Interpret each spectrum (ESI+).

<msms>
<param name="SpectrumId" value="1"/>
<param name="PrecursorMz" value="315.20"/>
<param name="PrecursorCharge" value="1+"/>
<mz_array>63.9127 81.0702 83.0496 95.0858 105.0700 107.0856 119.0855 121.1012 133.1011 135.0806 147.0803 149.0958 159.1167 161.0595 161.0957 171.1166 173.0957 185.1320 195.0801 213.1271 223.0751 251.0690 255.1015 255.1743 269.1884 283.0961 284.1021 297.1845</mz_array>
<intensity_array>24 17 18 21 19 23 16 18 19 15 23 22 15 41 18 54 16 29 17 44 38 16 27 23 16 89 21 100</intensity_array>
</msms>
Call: Fragments with one fitting formula: 107.0856 C8H11+, 105.0700 C8H9+, 95.0858 C7H11+, 81.0702 C6H9+. No confident formula. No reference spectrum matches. Retention 4.2 min.

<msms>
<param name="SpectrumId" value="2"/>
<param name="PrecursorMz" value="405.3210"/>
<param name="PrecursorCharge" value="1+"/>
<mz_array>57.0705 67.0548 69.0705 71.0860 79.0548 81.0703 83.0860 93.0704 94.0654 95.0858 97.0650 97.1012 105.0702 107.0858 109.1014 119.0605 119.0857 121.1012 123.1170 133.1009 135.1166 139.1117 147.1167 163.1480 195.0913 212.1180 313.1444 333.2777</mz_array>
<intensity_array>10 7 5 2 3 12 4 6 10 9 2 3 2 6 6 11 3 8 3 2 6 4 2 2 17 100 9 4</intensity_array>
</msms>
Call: Fragments with one fitting formula: 109.1014 C8H13+, 107.0858 C8H11+, 95.0858 C7H11+, 94.0654 C6H8N+, 93.0704 C7H9+, 81.0703 C6H9+, 67.0548 C5H7+, 57.0705 C4H9+. No confident formula. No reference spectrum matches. Retention 4.2 min.

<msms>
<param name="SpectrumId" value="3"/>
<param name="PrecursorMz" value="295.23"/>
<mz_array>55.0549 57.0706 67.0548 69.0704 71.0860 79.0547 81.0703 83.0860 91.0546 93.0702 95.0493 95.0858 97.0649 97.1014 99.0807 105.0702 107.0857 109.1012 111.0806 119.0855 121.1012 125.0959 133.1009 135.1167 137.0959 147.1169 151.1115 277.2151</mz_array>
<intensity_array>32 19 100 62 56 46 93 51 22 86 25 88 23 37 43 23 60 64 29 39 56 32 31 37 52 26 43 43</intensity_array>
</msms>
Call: Fragments with one fitting formula: 95.0858 C7H11+, 93.0702 C7H9+, 91.0546 C7H7+, 83.0860 C6H11+, 81.0703 C6H9+, 79.0547 C6H7+, 71.0860 C5H11+, 69.0704 C5H9+, 67.0548 C5H7+, 57.0706 C4H9+, 55.0549 C4H7+. Often a marker: 91.0546 (benzyl or tropylium); isomers are possible. No confident formula. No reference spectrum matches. Retention 4.2 min.

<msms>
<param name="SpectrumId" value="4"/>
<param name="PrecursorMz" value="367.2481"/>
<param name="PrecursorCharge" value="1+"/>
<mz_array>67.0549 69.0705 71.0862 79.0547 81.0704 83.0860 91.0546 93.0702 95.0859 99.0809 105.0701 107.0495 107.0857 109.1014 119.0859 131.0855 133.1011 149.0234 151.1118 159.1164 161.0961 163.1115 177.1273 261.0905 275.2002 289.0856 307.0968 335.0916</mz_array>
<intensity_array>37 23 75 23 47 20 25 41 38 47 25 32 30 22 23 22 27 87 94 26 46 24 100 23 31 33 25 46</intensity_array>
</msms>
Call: Fragments with one fitting formula: 131.0855 C10H11+, 119.0859 C9H11+, 109.1014 C8H13+, 107.0857 C8H11+, 105.0701 C8H9+, 95.0859 C7H11+, 93.0702 C7H9+, 91.0546 C7H7+, 83.0860 C6H11+, 81.0704 C6H9+, 79.0547 C6H7+, 71.0862 C5H11+, 69.0705 C5H9+, 67.0549 C5H7+. Often a marker: 91.0546 (benzyl or tropylium); isomers are possible. No confident formula. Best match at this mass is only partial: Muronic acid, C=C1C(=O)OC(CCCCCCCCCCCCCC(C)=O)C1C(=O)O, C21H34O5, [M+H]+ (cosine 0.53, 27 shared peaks). Retention 4.2 min.

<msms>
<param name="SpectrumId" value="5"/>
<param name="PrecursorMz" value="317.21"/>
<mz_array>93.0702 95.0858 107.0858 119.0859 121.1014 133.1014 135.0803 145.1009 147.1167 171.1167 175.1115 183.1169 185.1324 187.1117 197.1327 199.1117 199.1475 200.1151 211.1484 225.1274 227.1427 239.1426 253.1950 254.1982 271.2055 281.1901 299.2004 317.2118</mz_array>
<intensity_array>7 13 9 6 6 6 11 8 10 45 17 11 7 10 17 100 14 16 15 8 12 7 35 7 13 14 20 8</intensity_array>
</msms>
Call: Fragments with one fitting formula: 119.0859 C9H11+, 107.0858 C8H11+, 95.0858 C7H11+, 93.0702 C7H9+. No confident formula. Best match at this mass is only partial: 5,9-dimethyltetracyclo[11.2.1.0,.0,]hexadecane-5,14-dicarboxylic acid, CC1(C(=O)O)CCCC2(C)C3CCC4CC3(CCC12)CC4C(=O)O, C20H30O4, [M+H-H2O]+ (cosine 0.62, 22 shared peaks). Retention 4.2 min.

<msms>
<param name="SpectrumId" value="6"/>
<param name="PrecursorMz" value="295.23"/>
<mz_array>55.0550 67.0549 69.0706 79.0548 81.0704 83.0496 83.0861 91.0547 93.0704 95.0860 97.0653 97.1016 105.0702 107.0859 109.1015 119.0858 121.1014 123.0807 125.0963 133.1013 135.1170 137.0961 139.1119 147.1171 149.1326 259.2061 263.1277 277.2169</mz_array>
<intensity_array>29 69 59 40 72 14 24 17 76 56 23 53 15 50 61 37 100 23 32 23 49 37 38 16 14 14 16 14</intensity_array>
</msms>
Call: Fragments with one fitting formula: 95.0860 C7H11+, 93.0704 C7H9+, 91.0547 C7H7+, 83.0861 C6H11+, 81.0704 C6H9+, 79.0548 C6H7+, 69.0706 C5H9+, 67.0549 C5H7+, 55.0550 C4H7+. Often a marker: 91.0547 (benzyl or tropylium); isomers are possible. No confident formula. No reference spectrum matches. Retention 4.2 min.

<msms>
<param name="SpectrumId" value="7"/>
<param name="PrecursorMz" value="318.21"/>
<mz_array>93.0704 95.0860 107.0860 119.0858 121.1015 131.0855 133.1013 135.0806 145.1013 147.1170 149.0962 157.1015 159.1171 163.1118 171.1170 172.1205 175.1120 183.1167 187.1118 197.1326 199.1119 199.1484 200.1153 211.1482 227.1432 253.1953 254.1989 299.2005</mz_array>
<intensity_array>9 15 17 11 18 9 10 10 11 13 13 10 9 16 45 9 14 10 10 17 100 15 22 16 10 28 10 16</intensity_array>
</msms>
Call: Fragments with one fitting formula: 107.0860 C8H11+, 95.0860 C7H11+, 93.0704 C7H9+. No confident formula. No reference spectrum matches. Retention 4.2 min.

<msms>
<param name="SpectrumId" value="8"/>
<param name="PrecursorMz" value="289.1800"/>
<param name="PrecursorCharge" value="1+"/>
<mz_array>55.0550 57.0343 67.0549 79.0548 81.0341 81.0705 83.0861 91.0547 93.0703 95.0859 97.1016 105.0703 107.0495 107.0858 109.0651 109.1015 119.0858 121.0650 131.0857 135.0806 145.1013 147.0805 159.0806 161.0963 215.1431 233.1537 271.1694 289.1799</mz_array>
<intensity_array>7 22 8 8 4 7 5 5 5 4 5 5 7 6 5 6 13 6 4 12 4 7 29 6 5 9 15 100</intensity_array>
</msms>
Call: Fragments with one fitting formula: 131.0857 C10H11+, 119.0858 C9H11+, 109.1015 C8H13+, 107.0858 C8H11+, 105.0703 C8H9+, 97.1016 C7H13+, 95.0859 C7H11+, 93.0703 C7H9+, 91.0547 C7H7+, 83.0861 C6H11+, 81.0705 C6H9+, 79.0548 C6H7+, 67.0549 C5H7+, 57.0343 C3H5O+, 55.0550 C4H7+. Often a marker: 91.0547 (benzyl or tropylium); isomers are possible. No confident formula. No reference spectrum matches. Retention 4.3 min.

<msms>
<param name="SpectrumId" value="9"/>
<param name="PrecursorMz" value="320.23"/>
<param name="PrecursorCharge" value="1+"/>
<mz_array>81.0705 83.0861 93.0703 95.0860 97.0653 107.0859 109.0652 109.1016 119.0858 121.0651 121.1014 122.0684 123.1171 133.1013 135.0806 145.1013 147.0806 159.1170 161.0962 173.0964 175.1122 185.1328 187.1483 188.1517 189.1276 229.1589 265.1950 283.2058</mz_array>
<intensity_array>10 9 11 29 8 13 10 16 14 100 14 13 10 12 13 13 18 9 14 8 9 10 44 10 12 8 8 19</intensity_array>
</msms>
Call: Ion formula C20H31O3+; adduct and structure open. What was isolated is the M+1 isotope of that ion. Estimated probability 0.98. Retention 4.3 min.

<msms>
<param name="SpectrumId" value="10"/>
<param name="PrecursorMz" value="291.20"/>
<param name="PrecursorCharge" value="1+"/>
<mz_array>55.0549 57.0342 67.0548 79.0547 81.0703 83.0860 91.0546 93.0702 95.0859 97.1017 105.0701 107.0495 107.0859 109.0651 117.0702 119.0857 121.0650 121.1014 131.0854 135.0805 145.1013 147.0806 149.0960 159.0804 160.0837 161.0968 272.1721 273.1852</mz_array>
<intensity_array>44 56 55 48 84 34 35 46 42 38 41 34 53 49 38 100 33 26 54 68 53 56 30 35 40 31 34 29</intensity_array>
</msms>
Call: Fragments with one fitting formula: 97.1017 C7H13+, 91.0546 C7H7+, 83.0860 C6H11+, 81.0703 C6H9+, 79.0547 C6H7+, 67.0548 C5H7+, 57.0342 C3H5O+, 55.0549 C4H7+. Often a marker: 91.0546 (benzyl or tropylium); isomers are possible. No confident formula. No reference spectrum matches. Retention 4.3 min.

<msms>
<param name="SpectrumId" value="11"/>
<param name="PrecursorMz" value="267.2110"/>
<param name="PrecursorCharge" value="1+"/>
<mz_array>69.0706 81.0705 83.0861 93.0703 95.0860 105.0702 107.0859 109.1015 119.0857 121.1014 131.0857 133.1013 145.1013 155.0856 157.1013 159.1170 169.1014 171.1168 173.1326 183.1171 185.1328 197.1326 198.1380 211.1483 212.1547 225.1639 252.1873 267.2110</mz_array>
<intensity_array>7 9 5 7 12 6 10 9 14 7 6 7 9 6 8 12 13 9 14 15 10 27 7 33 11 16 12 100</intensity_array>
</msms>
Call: Fragments with one fitting formula: 157.1013 C12H13+, 155.0856 C12H11+, 131.0857 C10H11+, 119.0857 C9H11+, 109.1015 C8H13+, 107.0859 C8H11+, 105.0702 C8H9+, 95.0860 C7H11+, 93.0703 C7H9+, 83.0861 C6H11+, 81.0705 C6H9+, 69.0706 C5H9+. No confident formula. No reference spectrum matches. Retention 4.3 min.

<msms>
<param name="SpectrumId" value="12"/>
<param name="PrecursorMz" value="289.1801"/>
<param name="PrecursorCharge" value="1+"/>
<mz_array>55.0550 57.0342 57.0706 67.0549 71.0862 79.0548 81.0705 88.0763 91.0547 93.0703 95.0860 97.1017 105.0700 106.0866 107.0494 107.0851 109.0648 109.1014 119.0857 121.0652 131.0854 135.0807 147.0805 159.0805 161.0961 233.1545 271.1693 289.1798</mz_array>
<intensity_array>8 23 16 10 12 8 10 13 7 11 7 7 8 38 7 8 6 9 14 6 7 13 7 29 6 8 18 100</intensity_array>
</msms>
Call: Fragments with one fitting formula: 119.0857 C9H11+, 109.1014 C8H13+, 105.0700 C8H9+, 97.1017 C7H13+, 95.0860 C7H11+, 93.0703 C7H9+, 91.0547 C7H7+, 88.0763 C4H10NO+, 81.0705 C6H9+, 79.0548 C6H7+, 71.0862 C5H11+, 67.0549 C5H7+, 57.0706 C4H9+, 57.0342 C3H5O+, 55.0550 C4H7+. Often a marker: 91.0547 (benzyl or tropylium); isomers are possible. No confident formula. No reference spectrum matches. Retention 4.3 min.

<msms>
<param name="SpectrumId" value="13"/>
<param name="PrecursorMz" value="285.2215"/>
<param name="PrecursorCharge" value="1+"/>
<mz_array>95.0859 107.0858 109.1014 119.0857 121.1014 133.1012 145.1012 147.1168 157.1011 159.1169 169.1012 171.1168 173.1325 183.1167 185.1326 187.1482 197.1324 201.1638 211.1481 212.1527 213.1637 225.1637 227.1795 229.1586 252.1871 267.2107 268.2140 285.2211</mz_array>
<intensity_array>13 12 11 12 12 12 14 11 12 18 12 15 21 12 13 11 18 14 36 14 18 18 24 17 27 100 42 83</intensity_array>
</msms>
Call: Fragments with one fitting formula: 119.0857 C9H11+, 109.1014 C8H13+, 107.0858 C8H11+, 95.0859 C7H11+. No confident formula. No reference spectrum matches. Retention 4.3 min.

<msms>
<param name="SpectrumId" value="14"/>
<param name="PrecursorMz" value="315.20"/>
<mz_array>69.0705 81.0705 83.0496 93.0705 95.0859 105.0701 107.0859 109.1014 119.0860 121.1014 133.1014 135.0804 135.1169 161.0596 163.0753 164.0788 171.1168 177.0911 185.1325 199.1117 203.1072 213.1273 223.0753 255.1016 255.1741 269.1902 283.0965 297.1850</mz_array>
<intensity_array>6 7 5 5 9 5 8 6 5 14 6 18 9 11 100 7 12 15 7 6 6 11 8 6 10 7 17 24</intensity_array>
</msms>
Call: Fragments with one fitting formula: 109.1014 C8H13+, 107.0859 C8H11+, 105.0701 C8H9+, 95.0859 C7H11+, 93.0705 C7H9+, 81.0705 C6H9+, 69.0705 C5H9+. No confident formula. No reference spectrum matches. Retention 4.4 min.

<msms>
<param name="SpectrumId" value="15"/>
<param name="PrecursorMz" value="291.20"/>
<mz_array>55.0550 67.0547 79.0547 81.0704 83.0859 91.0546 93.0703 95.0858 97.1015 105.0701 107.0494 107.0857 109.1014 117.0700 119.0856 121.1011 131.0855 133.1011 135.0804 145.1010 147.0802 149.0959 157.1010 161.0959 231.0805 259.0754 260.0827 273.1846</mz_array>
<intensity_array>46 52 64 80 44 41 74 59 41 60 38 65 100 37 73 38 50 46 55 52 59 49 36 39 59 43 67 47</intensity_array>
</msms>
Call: Fragments with one fitting formula: 97.1015 C7H13+, 91.0546 C7H7+, 83.0859 C6H11+, 81.0704 C6H9+, 79.0547 C6H7+, 67.0547 C5H7+, 55.0550 C4H7+. Often a marker: 91.0546 (benzyl or tropylium); isomers are possible. No confident formula. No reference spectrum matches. Retention 4.4 min.

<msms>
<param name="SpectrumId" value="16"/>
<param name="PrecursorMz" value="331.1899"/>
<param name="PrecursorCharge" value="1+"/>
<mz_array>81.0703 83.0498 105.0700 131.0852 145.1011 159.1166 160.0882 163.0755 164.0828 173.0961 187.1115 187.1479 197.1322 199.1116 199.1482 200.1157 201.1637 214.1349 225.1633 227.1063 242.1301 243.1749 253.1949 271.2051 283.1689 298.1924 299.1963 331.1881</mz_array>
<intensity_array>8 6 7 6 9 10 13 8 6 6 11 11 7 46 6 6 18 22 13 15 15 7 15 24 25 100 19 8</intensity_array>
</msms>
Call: Fragments with one fitting formula: 105.0700 C8H9+, 81.0703 C6H9+. No confident formula. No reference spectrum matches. Retention 4.4 min.

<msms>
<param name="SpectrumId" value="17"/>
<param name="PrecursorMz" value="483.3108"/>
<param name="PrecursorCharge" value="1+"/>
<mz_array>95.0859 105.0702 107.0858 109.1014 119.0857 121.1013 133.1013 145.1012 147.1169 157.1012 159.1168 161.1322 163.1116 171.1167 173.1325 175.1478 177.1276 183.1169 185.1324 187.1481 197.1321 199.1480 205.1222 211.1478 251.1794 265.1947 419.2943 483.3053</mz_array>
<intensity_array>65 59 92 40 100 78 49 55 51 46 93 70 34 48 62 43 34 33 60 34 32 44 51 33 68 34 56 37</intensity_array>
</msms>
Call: Fragments with one fitting formula: 119.0857 C9H11+, 109.1014 C8H13+, 107.0858 C8H11+, 105.0702 C8H9+, 95.0859 C7H11+. No confident formula. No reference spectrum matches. Retention 4.4 min.

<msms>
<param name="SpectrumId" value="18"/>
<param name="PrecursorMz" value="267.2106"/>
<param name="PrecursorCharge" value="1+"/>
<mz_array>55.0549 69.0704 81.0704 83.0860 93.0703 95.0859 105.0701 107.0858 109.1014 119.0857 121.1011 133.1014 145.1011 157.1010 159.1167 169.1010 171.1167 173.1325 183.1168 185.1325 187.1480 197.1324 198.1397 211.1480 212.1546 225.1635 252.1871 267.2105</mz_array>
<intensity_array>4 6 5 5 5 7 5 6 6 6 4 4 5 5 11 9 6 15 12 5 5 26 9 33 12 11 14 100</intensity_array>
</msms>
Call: Fragments with one fitting formula: 119.0857 C9H11+, 109.1014 C8H13+, 107.0858 C8H11+, 105.0701 C8H9+, 95.0859 C7H11+, 93.0703 C7H9+, 83.0860 C6H11+, 81.0704 C6H9+, 69.0704 C5H9+, 55.0549 C4H7+. No confident formula. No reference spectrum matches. Retention 4.4 min.

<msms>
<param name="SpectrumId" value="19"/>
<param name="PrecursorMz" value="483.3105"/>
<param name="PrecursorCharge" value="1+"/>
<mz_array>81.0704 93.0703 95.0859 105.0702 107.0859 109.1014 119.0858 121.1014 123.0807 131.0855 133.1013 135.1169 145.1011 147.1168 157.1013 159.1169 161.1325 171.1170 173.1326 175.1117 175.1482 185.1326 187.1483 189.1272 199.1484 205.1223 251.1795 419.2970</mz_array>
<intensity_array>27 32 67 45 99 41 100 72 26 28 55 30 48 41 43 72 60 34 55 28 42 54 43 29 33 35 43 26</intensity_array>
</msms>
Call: Fragments with one fitting formula: 157.1013 C12H13+, 131.0855 C10H11+, 119.0858 C9H11+, 109.1014 C8H13+, 107.0859 C8H11+, 105.0702 C8H9+, 95.0859 C7H11+, 93.0703 C7H9+, 81.0704 C6H9+. No confident formula. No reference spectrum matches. Retention 4.4 min.

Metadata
Source: Euphorbiaceae
MS platform: Q-Exactive Plus
Preparation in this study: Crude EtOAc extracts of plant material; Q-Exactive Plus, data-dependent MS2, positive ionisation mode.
Extract: ethyl acetate
Material: plant crude extract
Method: Q-Exactive Plus, ddMS2, positive mode
Setting: New Caledonia
Dataset: New Caledonian Euphorbiaceae part1
Tags: euphorbiaceae, new-caledonia
Accession: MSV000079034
